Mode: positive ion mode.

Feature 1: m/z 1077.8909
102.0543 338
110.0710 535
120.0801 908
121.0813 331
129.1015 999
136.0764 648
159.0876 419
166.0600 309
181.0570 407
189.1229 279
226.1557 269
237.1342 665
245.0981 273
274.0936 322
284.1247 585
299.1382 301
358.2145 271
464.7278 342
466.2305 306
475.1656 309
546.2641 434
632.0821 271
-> By mass alone: 102.0543 C4H8NO2+. Retention time: 394 s.

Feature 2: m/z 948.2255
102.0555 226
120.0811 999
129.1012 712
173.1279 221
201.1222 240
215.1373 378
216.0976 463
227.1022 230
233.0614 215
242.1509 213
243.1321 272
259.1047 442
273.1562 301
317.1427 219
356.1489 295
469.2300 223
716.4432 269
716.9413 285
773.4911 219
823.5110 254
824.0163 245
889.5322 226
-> By mass alone: 102.0555 C4H8NO2+. Retention time: 394 s.

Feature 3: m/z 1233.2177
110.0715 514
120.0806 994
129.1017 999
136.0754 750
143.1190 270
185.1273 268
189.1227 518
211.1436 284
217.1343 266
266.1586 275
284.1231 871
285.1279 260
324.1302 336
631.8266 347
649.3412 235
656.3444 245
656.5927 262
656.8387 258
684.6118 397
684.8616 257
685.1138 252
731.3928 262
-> By mass alone: 143.1190 C7H15N2O+. Retention time: 395 s.

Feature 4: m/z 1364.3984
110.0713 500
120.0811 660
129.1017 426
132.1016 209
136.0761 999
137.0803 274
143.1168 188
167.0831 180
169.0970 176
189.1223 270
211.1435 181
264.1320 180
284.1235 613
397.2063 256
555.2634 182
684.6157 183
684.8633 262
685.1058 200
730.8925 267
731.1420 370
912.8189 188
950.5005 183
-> Unassigned. Retention time: 395 s.

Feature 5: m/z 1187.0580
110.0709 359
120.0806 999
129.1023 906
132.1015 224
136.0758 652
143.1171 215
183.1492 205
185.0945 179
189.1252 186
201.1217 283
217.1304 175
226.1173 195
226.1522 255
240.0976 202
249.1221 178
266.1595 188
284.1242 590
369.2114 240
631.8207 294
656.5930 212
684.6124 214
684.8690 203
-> No annotation. Retention time: 396 s.

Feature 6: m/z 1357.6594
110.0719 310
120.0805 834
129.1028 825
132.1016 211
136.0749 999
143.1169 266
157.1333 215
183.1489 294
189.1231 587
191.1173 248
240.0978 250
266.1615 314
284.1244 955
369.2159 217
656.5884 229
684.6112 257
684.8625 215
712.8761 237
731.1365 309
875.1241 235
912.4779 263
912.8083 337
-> Unassigned. Retention time: 396 s.

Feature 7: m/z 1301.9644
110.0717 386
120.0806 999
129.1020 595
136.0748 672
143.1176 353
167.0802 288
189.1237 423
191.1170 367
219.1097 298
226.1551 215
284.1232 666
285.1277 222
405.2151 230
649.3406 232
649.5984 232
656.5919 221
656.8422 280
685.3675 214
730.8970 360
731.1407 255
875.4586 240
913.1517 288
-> Unassigned. Retention time: 396 s.

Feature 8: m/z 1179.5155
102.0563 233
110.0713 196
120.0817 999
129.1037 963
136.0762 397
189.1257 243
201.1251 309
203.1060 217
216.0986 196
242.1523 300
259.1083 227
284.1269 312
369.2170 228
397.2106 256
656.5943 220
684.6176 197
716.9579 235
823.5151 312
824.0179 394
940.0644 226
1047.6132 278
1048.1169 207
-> By mass alone: 102.0563 C4H8NO2+. Retention time: 397 s.

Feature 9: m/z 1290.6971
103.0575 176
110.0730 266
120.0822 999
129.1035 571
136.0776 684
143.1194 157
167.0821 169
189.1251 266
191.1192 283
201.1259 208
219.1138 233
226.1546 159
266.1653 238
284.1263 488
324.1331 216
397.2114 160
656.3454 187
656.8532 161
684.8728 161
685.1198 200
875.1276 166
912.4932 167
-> By mass alone: 143.1194 C7H15N2O+. Retention time: 397 s.

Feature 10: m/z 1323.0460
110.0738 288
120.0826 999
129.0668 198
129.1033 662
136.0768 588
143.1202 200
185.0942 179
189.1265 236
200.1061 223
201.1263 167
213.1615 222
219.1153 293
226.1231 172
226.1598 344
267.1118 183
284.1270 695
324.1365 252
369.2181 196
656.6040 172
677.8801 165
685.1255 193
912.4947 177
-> No annotation. Retention time: 410 s.

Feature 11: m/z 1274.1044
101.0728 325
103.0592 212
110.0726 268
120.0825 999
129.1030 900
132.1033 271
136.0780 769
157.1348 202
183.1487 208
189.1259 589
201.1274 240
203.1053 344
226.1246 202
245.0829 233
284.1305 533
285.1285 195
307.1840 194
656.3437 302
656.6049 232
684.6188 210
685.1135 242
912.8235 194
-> By mass alone: 157.1348 C8H17N2O+, 132.1033 C6H14NO2+. Retention time: 411 s.

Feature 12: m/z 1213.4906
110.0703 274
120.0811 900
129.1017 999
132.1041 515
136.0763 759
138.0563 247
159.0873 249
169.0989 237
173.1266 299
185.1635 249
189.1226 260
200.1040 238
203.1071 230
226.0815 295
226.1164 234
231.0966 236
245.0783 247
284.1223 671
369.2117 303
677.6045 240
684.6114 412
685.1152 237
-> No annotation. Retention time: 412 s.

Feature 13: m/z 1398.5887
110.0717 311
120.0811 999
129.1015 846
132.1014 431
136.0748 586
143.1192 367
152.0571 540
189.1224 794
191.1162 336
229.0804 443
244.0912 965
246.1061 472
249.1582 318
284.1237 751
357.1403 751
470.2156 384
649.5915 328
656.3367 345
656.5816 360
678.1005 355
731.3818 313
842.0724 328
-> By mass alone: 143.1192 C7H15N2O+. Retention time: 414 s.

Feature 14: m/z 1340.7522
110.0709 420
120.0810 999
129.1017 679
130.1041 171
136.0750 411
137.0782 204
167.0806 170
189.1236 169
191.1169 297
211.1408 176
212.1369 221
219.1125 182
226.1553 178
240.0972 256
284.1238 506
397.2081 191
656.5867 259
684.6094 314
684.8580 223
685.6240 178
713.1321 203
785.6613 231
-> No annotation. Retention time: 415 s.

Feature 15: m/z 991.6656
110.0709 292
120.0795 938
129.1017 999
130.0657 297 C9H8N+
136.0757 767 C8H10NO+
138.0533 243 C7H8NO2+
159.0892 422
166.0625 241 C5H13NO3P+
173.1291 307 C8H17N2O2+
185.0946 328
185.1635 240 C10H21N2O+
201.1230 300 C9H17N2O3+
211.1452 238
212.1005 256
213.0866 225
228.1352 256 C8H23NO4P+
235.1111 238
237.1308 249 C10H21O6+
242.1474 224
242.1860 197
286.1355 265
300.1584 332
-> Tentative composition C48H101N2O14P2+. This scan alone may not settle the call. Retention time: 415 s.

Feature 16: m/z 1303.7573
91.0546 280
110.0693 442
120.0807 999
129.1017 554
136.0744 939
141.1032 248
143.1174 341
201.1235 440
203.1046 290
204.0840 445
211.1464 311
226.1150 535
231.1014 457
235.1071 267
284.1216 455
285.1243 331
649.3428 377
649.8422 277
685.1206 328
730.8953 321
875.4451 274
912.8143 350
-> By mass alone: 91.0546 C7H7+. Possible markers: 91.0546 (benzyl or tropylium). Retention time: 417 s.

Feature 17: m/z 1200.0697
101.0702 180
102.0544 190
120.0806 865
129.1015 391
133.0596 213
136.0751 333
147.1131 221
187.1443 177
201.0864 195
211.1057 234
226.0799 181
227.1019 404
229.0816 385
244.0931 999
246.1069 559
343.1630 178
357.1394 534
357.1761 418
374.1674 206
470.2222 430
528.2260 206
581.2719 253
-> By mass alone: 102.0544 C4H8NO2+, 101.0702 C4H9N2O+. Retention time: 419 s.

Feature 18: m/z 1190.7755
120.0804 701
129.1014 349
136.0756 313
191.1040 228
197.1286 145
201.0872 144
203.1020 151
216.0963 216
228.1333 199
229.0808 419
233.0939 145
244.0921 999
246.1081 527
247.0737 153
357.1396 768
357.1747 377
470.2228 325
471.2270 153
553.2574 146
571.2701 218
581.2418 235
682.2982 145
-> Unassigned. Retention time: 422 s.

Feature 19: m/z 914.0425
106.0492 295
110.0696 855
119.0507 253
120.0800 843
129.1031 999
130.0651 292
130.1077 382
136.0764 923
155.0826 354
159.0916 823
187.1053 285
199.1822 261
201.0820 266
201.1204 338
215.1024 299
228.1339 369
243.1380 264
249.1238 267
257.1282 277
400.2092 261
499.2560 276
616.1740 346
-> By mass alone: 106.0492 C3H8NO3+. Retention time: 433 s.

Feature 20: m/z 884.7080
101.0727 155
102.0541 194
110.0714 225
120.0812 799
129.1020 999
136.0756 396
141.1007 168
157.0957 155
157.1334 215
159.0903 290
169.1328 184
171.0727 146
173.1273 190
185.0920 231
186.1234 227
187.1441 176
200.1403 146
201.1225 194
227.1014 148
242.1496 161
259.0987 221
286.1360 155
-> By mass alone: 102.0541 C4H8NO2+. Retention time: 456 s.

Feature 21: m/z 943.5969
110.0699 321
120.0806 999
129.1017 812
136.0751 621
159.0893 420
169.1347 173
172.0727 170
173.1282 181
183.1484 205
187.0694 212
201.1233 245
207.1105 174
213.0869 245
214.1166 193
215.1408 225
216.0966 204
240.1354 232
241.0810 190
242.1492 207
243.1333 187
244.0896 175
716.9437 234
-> By mass alone: 169.1347 C9H17N2O+. Retention time: 457 s.

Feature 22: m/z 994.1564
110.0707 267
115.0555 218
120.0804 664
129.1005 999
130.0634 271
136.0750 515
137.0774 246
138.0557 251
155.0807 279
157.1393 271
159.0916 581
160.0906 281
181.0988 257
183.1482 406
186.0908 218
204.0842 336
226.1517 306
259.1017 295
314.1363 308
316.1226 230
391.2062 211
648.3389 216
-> Unassigned. Retention time: 458 s.

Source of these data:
Sample origin: Homo sapiens
MS platform: maXis
Sample: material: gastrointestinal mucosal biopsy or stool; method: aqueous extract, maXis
Dataset: Human dataset
Accession: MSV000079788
